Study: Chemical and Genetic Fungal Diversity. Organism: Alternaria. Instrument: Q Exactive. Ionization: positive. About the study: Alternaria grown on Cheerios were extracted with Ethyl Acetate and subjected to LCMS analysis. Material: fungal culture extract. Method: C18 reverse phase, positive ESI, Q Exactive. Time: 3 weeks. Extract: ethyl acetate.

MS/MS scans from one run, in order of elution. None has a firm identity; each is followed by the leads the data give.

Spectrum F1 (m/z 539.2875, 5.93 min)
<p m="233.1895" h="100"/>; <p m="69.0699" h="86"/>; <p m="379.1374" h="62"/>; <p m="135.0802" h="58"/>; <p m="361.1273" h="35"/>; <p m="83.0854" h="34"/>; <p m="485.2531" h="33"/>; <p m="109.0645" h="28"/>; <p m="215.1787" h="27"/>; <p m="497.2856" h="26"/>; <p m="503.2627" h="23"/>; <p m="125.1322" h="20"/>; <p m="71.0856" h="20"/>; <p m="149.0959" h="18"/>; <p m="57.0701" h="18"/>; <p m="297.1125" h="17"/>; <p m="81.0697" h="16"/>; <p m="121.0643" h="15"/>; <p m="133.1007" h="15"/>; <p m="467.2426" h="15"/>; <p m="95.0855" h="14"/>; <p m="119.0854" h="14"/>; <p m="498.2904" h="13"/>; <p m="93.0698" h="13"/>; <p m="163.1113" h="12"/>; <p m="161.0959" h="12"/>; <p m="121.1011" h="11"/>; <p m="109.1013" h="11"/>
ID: Fragments with one fitting formula: 163.1113 C11H15O+, 149.0959 C10H13O+, 135.0802 C9H11O+, 133.1007 C10H13+, 125.1322 C9H17+, 121.1011 C9H13+, 121.0643 C8H9O+, 119.0854 C9H11+, 109.1013 C8H13+, 109.0645 C7H9O+, 95.0855 C7H11+, 93.0698 C7H9+, 83.0854 C6H11+, 81.0697 C6H9+, 71.0856 C5H11+, 69.0699 C5H9+, 57.0701 C4H9+. No formula scored well. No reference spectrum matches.

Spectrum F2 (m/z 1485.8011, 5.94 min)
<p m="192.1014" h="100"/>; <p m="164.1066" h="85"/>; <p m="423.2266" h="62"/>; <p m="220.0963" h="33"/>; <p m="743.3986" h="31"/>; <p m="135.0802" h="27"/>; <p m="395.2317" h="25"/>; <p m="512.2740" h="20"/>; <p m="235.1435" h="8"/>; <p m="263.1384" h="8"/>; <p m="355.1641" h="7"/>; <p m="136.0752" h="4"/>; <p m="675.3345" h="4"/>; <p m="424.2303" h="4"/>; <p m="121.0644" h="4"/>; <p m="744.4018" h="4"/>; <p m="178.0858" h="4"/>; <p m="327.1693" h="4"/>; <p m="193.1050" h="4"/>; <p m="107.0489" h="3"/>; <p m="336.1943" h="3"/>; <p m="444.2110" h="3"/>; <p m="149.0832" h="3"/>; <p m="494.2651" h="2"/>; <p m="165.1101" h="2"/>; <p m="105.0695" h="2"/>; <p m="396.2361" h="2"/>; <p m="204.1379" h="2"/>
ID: Fragments with one fitting formula: 164.1066 C10H14NO+, 135.0802 C9H11O+. No formula scored well. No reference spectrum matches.

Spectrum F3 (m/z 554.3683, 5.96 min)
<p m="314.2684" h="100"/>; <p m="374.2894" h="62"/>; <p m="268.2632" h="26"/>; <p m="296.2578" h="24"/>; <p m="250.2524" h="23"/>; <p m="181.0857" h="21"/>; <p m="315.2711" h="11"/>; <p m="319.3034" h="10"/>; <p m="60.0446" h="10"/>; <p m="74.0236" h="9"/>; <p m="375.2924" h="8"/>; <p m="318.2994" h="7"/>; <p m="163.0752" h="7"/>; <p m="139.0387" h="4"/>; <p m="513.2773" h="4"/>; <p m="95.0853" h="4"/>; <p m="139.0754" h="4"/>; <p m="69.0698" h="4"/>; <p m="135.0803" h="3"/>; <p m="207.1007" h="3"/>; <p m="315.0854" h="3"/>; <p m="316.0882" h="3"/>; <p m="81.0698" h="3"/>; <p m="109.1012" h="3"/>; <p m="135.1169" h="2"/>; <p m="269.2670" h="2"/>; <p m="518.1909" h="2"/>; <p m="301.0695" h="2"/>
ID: Ion formula probably C30H52NO8+. This spectrum alone may not be enough to confirm it.
Peak assignments: 374.2894 = C20H40NO5+ (loss of C10H12O3); 318.2994 = C18H40NO3+; 314.2684 = C18H36NO3+; 296.2578 = C18H34NO2+; 268.2632 = C17H34NO+; 250.2524 = C17H32N+; 181.0857 = C10H13O3+; 163.0752 = C10H11O2+; 139.0387 = C7H7O3+; 74.0236 = C2H4NO2+; 60.0446 = C2H6NO+
